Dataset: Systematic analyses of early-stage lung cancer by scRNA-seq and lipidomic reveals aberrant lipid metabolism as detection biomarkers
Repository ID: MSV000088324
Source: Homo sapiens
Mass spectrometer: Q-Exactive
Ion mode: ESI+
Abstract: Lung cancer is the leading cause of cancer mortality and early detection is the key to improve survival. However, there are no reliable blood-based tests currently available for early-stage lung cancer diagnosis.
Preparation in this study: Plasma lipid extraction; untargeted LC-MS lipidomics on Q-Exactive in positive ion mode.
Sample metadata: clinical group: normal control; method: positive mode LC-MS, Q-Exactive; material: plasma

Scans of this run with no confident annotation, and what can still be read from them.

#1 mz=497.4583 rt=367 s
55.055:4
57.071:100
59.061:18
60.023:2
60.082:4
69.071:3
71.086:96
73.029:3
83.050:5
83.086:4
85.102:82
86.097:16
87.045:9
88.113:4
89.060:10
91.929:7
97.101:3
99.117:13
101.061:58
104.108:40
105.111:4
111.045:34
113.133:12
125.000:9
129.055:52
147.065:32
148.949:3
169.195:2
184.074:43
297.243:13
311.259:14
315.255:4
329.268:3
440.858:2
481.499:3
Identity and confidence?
Small ions: 113.133 C8H17+, 104.108 C5H14NO+, 99.117 C7H15+, 89.060 C4H9O2+, 87.045 C4H7O2+, 86.097 C5H12N+, 85.102 C6H13+, 71.086 C5H11+, 59.061 C2H7N2+, 57.071 C4H9+. Commonly read as 104.108 (choline), though other structures fit.

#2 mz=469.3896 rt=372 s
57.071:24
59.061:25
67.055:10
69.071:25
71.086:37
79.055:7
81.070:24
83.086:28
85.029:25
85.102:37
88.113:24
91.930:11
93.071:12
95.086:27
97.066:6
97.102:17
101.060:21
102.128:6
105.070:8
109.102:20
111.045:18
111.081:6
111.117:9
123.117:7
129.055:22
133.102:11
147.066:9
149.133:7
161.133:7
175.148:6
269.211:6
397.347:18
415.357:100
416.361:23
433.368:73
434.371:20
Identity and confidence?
Ion formula probably C28H53O5+. A better scan would help confirm this. Confidence 0.65.
Assigned peaks: m/z 57.071 C4H9+ | m/z 67.055 C5H7+ | m/z 69.071 C5H9+ | m/z 71.086 C5H11+ | m/z 79.055 C6H7+ | m/z 81.070 C6H9+ | m/z 83.086 C6H11+ | m/z 85.029 C4H5O2+ | m/z 85.102 C6H13+ | m/z 93.071 C7H9+ | m/z 95.086 C7H11+ | m/z 97.066 C6H9O+ | m/z 97.102 C7H13+ | m/z 101.060 C5H9O2+ | m/z 105.070 C8H9+ | m/z 109.102 C8H13+ | m/z 111.045 C6H7O2+ | m/z 111.081 C7H11O+ | m/z 111.117 C8H15+ | m/z 123.117 C9H15+ | m/z 129.055 C6H9O3+ | m/z 133.102 C10H13+ | m/z 147.066 C6H11O4+ | m/z 149.133 C11H17+ | m/z 161.133 C12H17+ | m/z 175.148 C13H19+ | m/z 269.211 C16H29O3+ | m/z 397.347 C28H45O+ | m/z 415.357 C28H47O2+ | m/z 433.368 C28H49O3+

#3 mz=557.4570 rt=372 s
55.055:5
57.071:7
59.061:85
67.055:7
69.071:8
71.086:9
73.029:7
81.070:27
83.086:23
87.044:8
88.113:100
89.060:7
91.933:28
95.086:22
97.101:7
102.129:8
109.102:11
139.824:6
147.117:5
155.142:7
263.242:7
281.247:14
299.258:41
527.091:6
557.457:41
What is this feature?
Small ions: 109.102 C8H13+, 102.129 C6H16N+, 97.101 C7H13+, 95.086 C7H11+, 89.060 C4H9O2+, 88.113 C5H14N+, 87.044 C4H7O2+, 83.086 C6H11+, 81.070 C6H9+, 73.029 C3H5O2+, 71.086 C5H11+, 69.071 C5H9+, 67.055 C5H7+, 59.061 C2H7N2+, 57.071 C4H9+.
